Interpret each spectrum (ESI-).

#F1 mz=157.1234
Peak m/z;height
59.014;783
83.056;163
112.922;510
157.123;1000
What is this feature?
C9H17O2-; most likely C9H18O2 as [M-H]-. No structure assigned. Confidence 0.85. The spectrum may be mixed. Eluted at 8.1 min. Energy setting: 40.
Peak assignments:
59.014 C2H3O2-
157.123 precursor
Possible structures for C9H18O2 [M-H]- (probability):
Heptyl acetate, CCCCCCCOC(C)=O (0.28)
not listed (0.72)

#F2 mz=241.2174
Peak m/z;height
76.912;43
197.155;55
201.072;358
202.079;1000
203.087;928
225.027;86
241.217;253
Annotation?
Composition C15H29O2-; not identified further. Much of the strong signal is not assigned to this ion. The spectrum may be mixed. Eluted at 8.2 min. Energy setting: 40.

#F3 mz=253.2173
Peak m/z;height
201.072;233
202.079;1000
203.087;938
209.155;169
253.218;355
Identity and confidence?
C16H29O2-; most likely C16H30O2 as [M-H]-. No structure assigned. Much of the strong signal is not assigned to this ion. Eluted at 8.2 min. Energy setting: 40.

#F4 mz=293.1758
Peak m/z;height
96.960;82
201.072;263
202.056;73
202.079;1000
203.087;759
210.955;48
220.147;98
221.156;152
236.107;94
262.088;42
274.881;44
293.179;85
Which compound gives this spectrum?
Best ion formula, uncertain: C17H25O4-. Much of the strong signal is not assigned to this ion. Eluted at 8.2 min. Energy setting: 40.

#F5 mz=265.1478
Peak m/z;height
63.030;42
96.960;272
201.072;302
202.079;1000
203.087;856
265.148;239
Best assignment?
Composition C12H25O4S-; not identified further. Much of the strong signal is not assigned to this ion. Eluted at 8.2 min. Energy setting: 40.

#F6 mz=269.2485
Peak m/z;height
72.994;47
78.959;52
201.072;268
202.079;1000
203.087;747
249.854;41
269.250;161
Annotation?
Best ion formula, uncertain: C17H33O2-. Much of the strong signal is not assigned to this ion. The spectrum may be mixed. Eluted at 8.2 min. Energy setting: 40.

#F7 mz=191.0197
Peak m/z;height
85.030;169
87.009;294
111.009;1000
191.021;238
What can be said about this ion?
Tentatively Citric acid, O=C(O)CC(O)(CC(=O)O)C(=O)O or a related isomer (C6H8O7, [M-H]-). Confidence 0.63. Eluted at 8.2 min. Energy setting: 30.
Peak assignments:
85.030 C4H5O2-
87.009 C3H3O3-
111.009 C5H3O3-
191.021 precursor
Possible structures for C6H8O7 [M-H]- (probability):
Citric acid, O=C(O)CC(O)(CC(=O)O)C(=O)O (0.41)
Glucaro-1,4-lactone, O=C1OC(C(O)C(=O)O)C(O)C1O (0.12)
4,5-dehydro-glucuronic acid, O=C(O)C1=C(O)C(O)C(O)C(O)O1 (0.06)
not listed (0.41)

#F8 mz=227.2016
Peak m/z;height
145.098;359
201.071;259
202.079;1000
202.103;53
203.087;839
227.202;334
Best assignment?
Composition C14H27O2-; not identified further. This scan alone may not settle the call. Much of the strong signal is not assigned to this ion. The spectrum may be mixed. Eluted at 8.2 min. Energy setting: 40.

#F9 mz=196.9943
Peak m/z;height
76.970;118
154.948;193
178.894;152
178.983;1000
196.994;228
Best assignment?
Reads as inorganic or metal-containing ion. Confidence 0.80. The spectrum may be mixed. Eluted at 8.2 min. Energy setting: 40.

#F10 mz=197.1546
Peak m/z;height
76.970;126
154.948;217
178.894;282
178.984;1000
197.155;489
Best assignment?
Best ion formula, uncertain: C12H21O2-. Much of the strong signal is not assigned to this ion. The spectrum may be mixed. Eluted at 8.2 min. Energy setting: 40.

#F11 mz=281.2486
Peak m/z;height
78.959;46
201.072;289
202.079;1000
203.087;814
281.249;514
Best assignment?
Composition C18H33O2-; not identified further. Much of the strong signal is not assigned to this ion. Eluted at 8.2 min. Energy setting: 40.

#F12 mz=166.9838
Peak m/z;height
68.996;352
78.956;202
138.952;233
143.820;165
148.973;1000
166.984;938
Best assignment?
Reads as inorganic or metal-containing ion. Confidence 0.65. Eluted at 8.2 min. Energy setting: 40.

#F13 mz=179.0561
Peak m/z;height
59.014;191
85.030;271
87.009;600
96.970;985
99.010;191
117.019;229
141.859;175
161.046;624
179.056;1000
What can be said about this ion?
Composition C6H11O6-; not identified further. Class: Organooxygen compounds. Confidence 1.00. Eluted at 8.2 min. Energy setting: 30.
Peak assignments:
59.014 C2H3O2-
85.030 C4H5O2-
87.009 C3H3O3-
99.010 C4H3O3-
117.019 C4H5O4-
161.046 C6H9O5-
179.056 precursor

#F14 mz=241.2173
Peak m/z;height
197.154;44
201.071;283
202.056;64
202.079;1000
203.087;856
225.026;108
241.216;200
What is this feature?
Composition C15H29O2-; not identified further. Much of the strong signal is not assigned to this ion. The spectrum may be mixed. Eluted at 8.3 min. Energy setting: 40.

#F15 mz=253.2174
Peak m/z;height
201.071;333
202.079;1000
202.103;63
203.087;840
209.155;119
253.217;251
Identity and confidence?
C16H29O2-; most likely C16H30O2 as [M-H]-. No structure assigned. Much of the strong signal is not assigned to this ion. The spectrum may be mixed. Eluted at 8.3 min. Energy setting: 40.

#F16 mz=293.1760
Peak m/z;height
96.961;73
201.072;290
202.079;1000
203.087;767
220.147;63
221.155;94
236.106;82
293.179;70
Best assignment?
Best ion formula, uncertain: C17H25O4-. Much of the strong signal is not assigned to this ion. Eluted at 8.3 min. Energy setting: 40.

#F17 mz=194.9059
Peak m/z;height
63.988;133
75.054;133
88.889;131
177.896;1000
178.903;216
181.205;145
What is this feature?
Reads as inorganic or metal-containing ion. Confidence 0.65. Eluted at 8.3 min. Energy setting: 40.

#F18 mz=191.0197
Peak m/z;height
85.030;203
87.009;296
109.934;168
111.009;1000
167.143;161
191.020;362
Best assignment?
[M-H]- of C6H8O7; probably Citric acid, O=C(O)CC(O)(CC(=O)O)C(=O)O or a near isomer. Confidence 0.80. Eluted at 8.3 min. Energy setting: 30.
Peak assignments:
85.030 C4H5O2-
87.009 C3H3O3-
111.009 C5H3O3-
191.020 precursor
Possible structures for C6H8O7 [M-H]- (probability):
Citric acid, O=C(O)CC(O)(CC(=O)O)C(=O)O (0.48)
2-(dioxiran-3-ylmethyl)-2-hydroxybutanedioic acid, O=C(O)CC(O)(CC1OO1)C(=O)O (0.06)
2-(1-hydroperoxyethenyl)-2-hydroxybutanedioic acid, C=C(OO)C(O)(CC(=O)O)C(=O)O (0.04)
not listed (0.42)

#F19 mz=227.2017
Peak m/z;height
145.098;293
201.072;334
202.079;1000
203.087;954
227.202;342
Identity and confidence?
Composition C14H27O2-; not identified further. This scan alone may not settle the call. Much of the strong signal is not assigned to this ion. Eluted at 8.3 min. Energy setting: 40.

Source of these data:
Acquired on: Thermo Orbitrap Exploris 120
Run details: run type: pooled QC; chromatography: HILIC; Atlantis Premier BEH Z-HILIC Column (2.1 × 100 mm, 1.7 μm); material: Tumor cells
Dataset: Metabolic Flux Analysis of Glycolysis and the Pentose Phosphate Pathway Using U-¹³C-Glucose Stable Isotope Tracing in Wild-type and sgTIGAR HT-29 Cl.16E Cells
